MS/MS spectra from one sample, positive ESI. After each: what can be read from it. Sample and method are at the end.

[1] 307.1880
high (>50%)	307.1867 [C16H28NaO4+ precursor]
low (<15%)	145.1013 [C11H13+] 159.1172 [C12H15+] 187.1119 [C13H15O+] 201.1275 [C14H17O+] 229.1225 261.1484 275.2115 289.1422 289.1784 [C16H26NaO3+ (H2O lost)]
Annotation: Composition C16H28NaO4+; not identified further. This ion alone may not settle the call. Confidence 0.96. Retention 7.4 min.

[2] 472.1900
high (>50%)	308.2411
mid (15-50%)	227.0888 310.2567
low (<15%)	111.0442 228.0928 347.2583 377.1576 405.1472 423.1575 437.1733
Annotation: Low-mass fragments fit 111.0442 C6H7O2+. No confident formula. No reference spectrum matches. Retention 7.3 min.

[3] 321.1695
high (>50%)	239.1222 303.1588 [C18H23O4+ (H2O lost)] 321.1689 [C18H25O5+ precursor]
mid (15-50%)	157.0430 187.1118 [C13H15O+] 243.1379 [C16H19O2+ (C2H6O3 lost)] 257.1537 [C17H21O2+ (CH2O2 + H2O lost)] 261.1485 [C16H21O3+ (C2H4O2 lost)] 275.1642 [C17H23O3+ (CH2O2 lost)] 285.1487 [C18H21O3+ (2 H2O lost)]
Annotation: Tentative composition C18H25O5+. Confidence 0.84. Retention 7.7 min.

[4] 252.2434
high (>50%)	252.2434 [C15H30N3+ precursor]
mid (15-50%)	125.1074 [C7H13N2+]
low (<15%)	83.0856 [C6H11+] 88.0216 117.0546 153.1387 [C9H17N2+ (C6H13N lost)] 170.1652 [C9H20N3+ (C6H10 lost)] 207.1858 [C13H23N2+ (C2H7N lost)]
Annotation: [M+H]+ of C15H29N3; best candidate, uncertain: 2,3-dicyclohexyl-1,1-dimethylguanidine, CN(C)C(=NC1CCCCC1)NC1CCCCC1. Class: Organonitrogen compounds. Confidence 0.51. Retention 7.5 min.
Chance of each structure for C15H29N3 [M+H]+: 2,3-dicyclohexyl-1,1-dimethylguanidine, CN(C)C(=NC1CCCCC1)NC1CCCCC1, p=51%; other, p=49%

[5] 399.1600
high (>50%)	399.1630 [C17H28NaO9+ precursor]
mid (15-50%)	209.0788 [C9H14NaO4+] 213.0736 [C8H14NaO5+] 295.1151 [C13H20NaO6+]
low (<15%)	105.0702 [C8H9+] 119.0856 [C9H11+] 195.0633 [C8H12NaO4+] 200.1846 201.1872 299.1098 [C12H20NaO7+]
Annotation: Tentative composition C17H28NaO9+. Confidence 0.79. Retention 7.5 min.

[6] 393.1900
high (>50%)	315.1595 [C19H23O4+ (C2H6O3 lost)] 375.1797 [C21H27O6+ (H2O lost)] 393.1880 [C21H29O7+ precursor]
mid (15-50%)	105.0698 [C8H9+] 145.1010 [C11H13+] 255.1386 [C17H19O2+] 269.1539 [C18H21O2+] 297.1489 [C19H21O3+ (C2H8O4 lost)] 329.1760 [C20H25O4+ (CH2O2 + H2O lost)] 343.1549 [C20H23O5+ (CH6O2 lost)]
Annotation: Ion C21H29O7+, likely [M+H]+ of C21H28O7; structure open. Confidence 0.75. Retention 7.7 min.

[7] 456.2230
high (>50%)	117.0547 [C5H9O3+] 155.1068 [C9H15O2+]
mid (15-50%)	99.0442 [C5H7O2+] 101.0599 [C5H9O2+] 113.0598 [C6H9O2+] 343.1540 [C20H23O5+] 361.1649 [C20H25O6+ (C2H9NO3 lost)] 389.1591 [C21H25O7+ (CH9NO2 lost)] 407.1707 [C21H27O8+ (CH7NO lost)] 421.1846 [C22H29O8+ (H2O + NH3 lost)]
Annotation: Ion C22H34NO9+, likely [M+NH4]+ of C22H30O9; structure open. Confidence 0.87. Retention 7.4 min.

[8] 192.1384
high (>50%)	119.0492 [C8H7O+ (C4H11N lost)] 192.1384 [C12H18NO+ precursor]
mid (15-50%)	100.0757 [C5H10NO+ (C7H8 lost)]
Annotation: [M+H]+ of C12H17NO; best candidate, uncertain: DEET, CCN(CC)C(=O)c1cccc(C)c1. Confidence 0.52. Retention 7.4 min.
Chance of each structure for C12H17NO [M+H]+: DEET, CCN(CC)C(=O)c1cccc(C)c1, p=52%; other, p=48%

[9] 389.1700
high (>50%)	255.1133 [C15H15N2O2+] 287.1390 [C16H19N2O3+]
mid (15-50%)	283.1073 [C16H15N2O3+] 315.1319 329.1470 357.1396 361.1759 [C19H25N2O5+ (CO lost)]
low (<15%)	81.0699 [C6H9+] 227.1177 [C14H15N2O+] 371.1877
Annotation: Ion C20H25N2O6+, likely [M+H]+ of C20H24N2O6; structure open. Confidence 0.87. Retention 7.7 min.

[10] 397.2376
high (>50%)	397.2384 [C25H33O4+ precursor]
mid (15-50%)	151.0755 [C9H11O2+] 171.1170 [C13H15+] 199.1118 [C14H15O+]
low (<15%)	119.0857 [C9H11+] 135.0803 [C9H11O+] 145.1015 [C11H13+] 159.0809 [C11H11O+] 165.0917 [C10H13O2+] 301.1804 [C19H25O3+ (C6H8O lost)]
Annotation: Ion C25H33O4+, likely [M+H]+ of C25H32O4; structure open. Confidence 0.77. Retention 7.5 min.

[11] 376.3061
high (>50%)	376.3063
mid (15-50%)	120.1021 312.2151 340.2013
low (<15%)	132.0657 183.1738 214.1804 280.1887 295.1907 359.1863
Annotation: Composition C20H42NO5+; not identified further. This scan alone may not settle the call. Retention 7.7 min.

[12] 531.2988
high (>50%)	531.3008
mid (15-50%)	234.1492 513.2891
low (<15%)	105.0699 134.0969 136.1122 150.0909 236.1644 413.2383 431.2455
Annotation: Losses from the precursor: H2O to 513.2891. Low-mass fragments fit 136.1122 C9H14N+, 134.0969 C9H12N+, 105.0699 C8H9+. No confident formula. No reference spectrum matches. Retention 7.3 min.

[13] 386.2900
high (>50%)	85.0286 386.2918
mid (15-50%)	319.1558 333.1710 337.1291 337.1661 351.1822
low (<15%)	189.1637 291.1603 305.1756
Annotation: Tentative composition C21H40NO5+. Much of the strong signal is not assigned to this ion. Retention 7.5 min.

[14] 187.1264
high (>50%)	88.0217 [C3H6NS+ (C6H13N lost)]
mid (15-50%)	83.0857 [C6H11+ from *C1CCCCC1] 187.1264 [C9H19N2S+ precursor]
low (<15%)	109.1012 [C8H13+ (CH6N2S lost)] 142.0686 [C7H12NS+ (C2H7N lost)]
Annotation: Likely 3-cyclohexyl-1,1-dimethylthiourea, CN(C)C(=S)NC1CCCCC1 (C9H18N2S, [M+H]+). Confidence 0.74. Retention 7.3 min.
Chance of each structure for C9H18N2S [M+H]+: 3-cyclohexyl-1,1-dimethylthiourea, CN(C)C(=S)NC1CCCCC1, p=74%; other, p=26%

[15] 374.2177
high (>50%)	201.1122 [C10H17O4+]
mid (15-50%)	111.0441 [C6H7O2+] 128.1071 [C7H14NO+] 156.1021 [C8H14NO2+]
low (<15%)	115.0755 [C6H11O2+] 129.0547 [C6H9O3+] 143.0704 [C7H11O3+] 161.0812 [C7H13O4+] 169.0861 [C9H13O3+] 214.1439 [C11H20NO3+]
Annotation: Tentative composition C18H32NO7+. Confidence 0.84. Retention 7.6 min.

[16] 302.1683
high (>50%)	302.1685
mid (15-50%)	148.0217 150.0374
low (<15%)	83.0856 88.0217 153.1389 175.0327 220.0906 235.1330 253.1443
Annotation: Low-mass fragments fit 83.0856 C6H11+. Formula candidates: C17H24N3S+ 0.25. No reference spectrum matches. Retention 7.6 min.

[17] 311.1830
high (>50%)	294.1851 311.1814 [C15H28NaO5+ precursor]
mid (15-50%)	88.0395 279.1227
low (<15%)	107.0856 [C8H11+] 119.0856 [C9H11+] 133.1011 [C10H13+] 219.1004 233.1169 261.1670
Annotation: Ion C15H28NaO5+, likely [M+Na]+ of C15H28O5; structure open. This ion alone may not settle the call. Confidence 0.88. Retention 7.3 min.

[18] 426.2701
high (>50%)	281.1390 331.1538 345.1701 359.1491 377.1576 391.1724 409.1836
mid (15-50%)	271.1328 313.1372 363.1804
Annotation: Tentative composition C19H40NO9+. This spectrum alone may not be enough to confirm it. Much of the strong signal is not assigned to this ion. Retention 7.7 min.

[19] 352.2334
high (>50%)	173.0811 [C8H13O4+]
mid (15-50%)	89.0598 [C4H9O2+] 117.0546 [C5H9O3+] 155.0704 [C8H11O3+] 183.1381 [C11H19O2+] 207.1593 [C10H23O4+] 261.1330
low (<15%)	111.0442 [C6H7O2+] 151.0967 [C6H15O4+] 335.1855
Annotation: [M+NH4]+ of C16H30O7; best candidate, uncertain: 6-[2-[2-(2-butoxyethoxy)ethoxy]ethoxy]-6-oxohexanoic acid, CCCCOCCOCCOCCOC(=O)CCCCC(=O)O. Confidence 0.54. Retention 7.6 min.
Chance of each structure for C16H30O7 [M+NH4]+: 6-[2-[2-(2-butoxyethoxy)ethoxy]ethoxy]-6-oxohexanoic acid, CCCCOCCOCCOCCOC(=O)CCCCC(=O)O, p=54%; other, p=46%

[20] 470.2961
high (>50%)	99.0442 [C5H7O2+] 247.1174 [C11H19O6+]
mid (15-50%)	89.0598 [C4H9O2+] 101.0962 [C6H13O+] 133.0862 [C6H13O3+] 159.0656 [C7H11O4+] 189.1486 [C10H21O3+] 291.1438 375.1808 389.1980
Annotation: Tentative composition C21H44NO10+. Confidence 0.56. Retention 7.5 min.

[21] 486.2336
high (>50%)	89.0598 [C4H9O2+] 99.0441 [C5H7O2+] 133.0860 [C6H13O3+] 437.1839 451.1968 [C23H31O9+ (H2O + NH3 lost)]
mid (15-50%)	143.1068 [C8H15O2+] 155.1066 [C9H15O2+] 373.1645 [C21H25O6+] 391.1765 [C21H27O7+ (C2H9NO3 lost)] 419.1680
Annotation: Ion C23H36NO10+, likely [M+NH4]+ of C23H32O10; structure open. Confidence 0.82. Retention 7.4 min.

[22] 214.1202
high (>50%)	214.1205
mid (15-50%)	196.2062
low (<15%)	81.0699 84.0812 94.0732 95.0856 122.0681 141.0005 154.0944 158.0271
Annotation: Tentative composition C12H17NNaO+. This ion alone may not settle the call. Retention 7.8 min.

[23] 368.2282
high (>50%)	117.0547 [C5H9O3+]
mid (15-50%)	101.0598 [C5H9O2+] 129.0911 [C7H13O2+]
low (<15%)	97.0648 [C6H9O+] 141.0912 [C8H13O2+] 161.0812 [C7H13O4+] 305.1747 319.1547 333.1700 351.1813
Annotation: Ion C16H34NO8+, likely [M+NH4]+ of C16H30O8; structure open. Confidence 0.89. Retention 7.3 min.

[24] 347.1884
high (>50%)	330.1620 [C18H21FN3O2+ (NH3 lost)]
mid (15-50%)	93.0700 [C7H9+] 133.1013 [C10H13+] 144.0809 [C10H10N+] 347.1861 [C18H24FN4O2+ precursor]
low (<15%)	151.1119 [C10H15O+] 294.1843 301.1799 329.1748
Annotation: Tentative composition C18H24FN4O2+. Confidence 0.54. Retention 7.6 min.

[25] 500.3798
high (>50%)	117.0910 [C6H13O2+]
mid (15-50%)	117.0546 [C5H9O3+] 175.1330 [C9H19O3+]
low (<15%)	115.0754 [C6H11O2+] 129.0911 [C7H13O2+] 161.0811 [C7H13O4+] 233.1749 [C12H25O4+] 433.1856 447.3461 483.3532 [C24H51O9+ (NH3 lost)]
Annotation: Likely PPG (8), CC(O)COC(C)COC(C)COC(C)COC(C)COC(C)COC(C)COC(C)CO or a close isomer (C24H50O9, [M+NH4]+). Confidence 0.72. Retention 7.7 min.
Chance of each structure for C24H50O9 [M+NH4]+: PPG (8), CC(O)COC(C)COC(C)COC(C)COC(C)COC(C)COC(C)COC(C)CO, p=18%; other, p=82%

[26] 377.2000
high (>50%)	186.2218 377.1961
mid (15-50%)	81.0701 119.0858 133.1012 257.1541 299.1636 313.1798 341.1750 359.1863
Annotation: Low-mass fragments fit 133.1012 C10H13+, 119.0858 C9H11+, 81.0701 C6H9+. No confident formula. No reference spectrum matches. Retention 7.8 min.

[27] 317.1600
high (>50%)	88.0394 141.0547 [C7H9O3+] 187.0603 [C8H11O5+] 243.1219
mid (15-50%)	97.0648 [C6H9O+] 159.0654 [C7H11O4+] 225.1663 257.1354 271.1708 299.1639
Annotation: Tentative composition C15H25O7+. Confidence 0.52. Retention 7.7 min.

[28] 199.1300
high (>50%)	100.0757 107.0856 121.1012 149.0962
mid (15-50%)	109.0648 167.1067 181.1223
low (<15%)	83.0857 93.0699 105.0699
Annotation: No confident formula. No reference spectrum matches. Retention 7.6 min.

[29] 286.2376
high (>50%)	286.2375 [C16H32NO3+ precursor]
mid (15-50%)	240.1960 [C14H26NO2+ (C2H6O lost)] 271.2142
low (<15%)	88.0758 [C4H10NO+] 112.0757 [C6H10NO+] 143.0942 194.0496 200.2009 [C12H26NO+ (C4H6O2 lost)] 228.1959 [C13H26NO2+ (C3H6O lost)] 250.1121
Annotation: Tentative composition C16H32NO3+. Confidence 0.75. Retention 7.6 min.

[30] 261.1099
high (>50%)	261.1097 [C13H18NaO4+ precursor]
low (<15%)	145.1013 [C11H13+] 157.1013 [C12H13+] 165.0551 [C9H9O3+ (C4H9NaO lost)] 173.0964 [C12H13O+ (CH5NaO3 lost)] 199.1484 201.0890 [C11H14NaO2+ (C2H4O2 lost)] 201.1274 229.0861 243.1383
Annotation: Tentative composition C13H18NaO4+. Confidence 0.78. Retention 7.3 min.

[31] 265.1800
high (>50%)	135.0805 [C9H11O+] 191.1432 [C13H19O+ (C3H6O2 lost)] 233.1539 [C15H21O2+ (CH4O lost)] 247.1330 265.1797 [C16H25O3+ precursor]
mid (15-50%)	145.1013 [C11H13+] 149.0963 [C10H13O+] 159.1170 [C12H15+] 187.1120 [C13H15O+ (C3H10O2 lost)] 189.1274 [C13H17O+ (C3H8O2 lost)]
Annotation: Ion C16H25O3+, likely [M+H]+ of C16H24O3; structure open. Confidence 0.74. Retention 7.9 min.

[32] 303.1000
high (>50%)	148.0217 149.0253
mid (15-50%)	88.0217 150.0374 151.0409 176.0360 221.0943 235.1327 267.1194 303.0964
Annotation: No confident formula. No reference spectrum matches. Retention 7.4 min.

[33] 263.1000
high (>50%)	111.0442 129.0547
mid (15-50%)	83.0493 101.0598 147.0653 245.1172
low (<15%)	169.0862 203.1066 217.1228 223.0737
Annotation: Low-mass fragments fit 147.0653 C6H11O4+, 129.0547 C6H9O3+, 111.0442 C6H7O2+, 101.0598 C5H9O2+, 83.0493 C5H7O+. No confident formula. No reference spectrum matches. Retention 7.4 min.

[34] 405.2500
high (>50%)	214.2168 [C13H28NO+]
mid (15-50%)	196.2063 [C13H26N+] 214.1204 [C12H17NNaO+] 219.1505
low (<15%)	107.0858 [C8H11+] 109.1014 [C8H13+] 192.1386 [C12H18NO+] 327.1593 373.1639 387.1763
Annotation: Tentative composition C24H34N2NaO2+. Confidence 0.88. Retention 7.8 min.

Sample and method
Source given for the study: environmental samples
Mass spectrometer: Q Exactive
Sample: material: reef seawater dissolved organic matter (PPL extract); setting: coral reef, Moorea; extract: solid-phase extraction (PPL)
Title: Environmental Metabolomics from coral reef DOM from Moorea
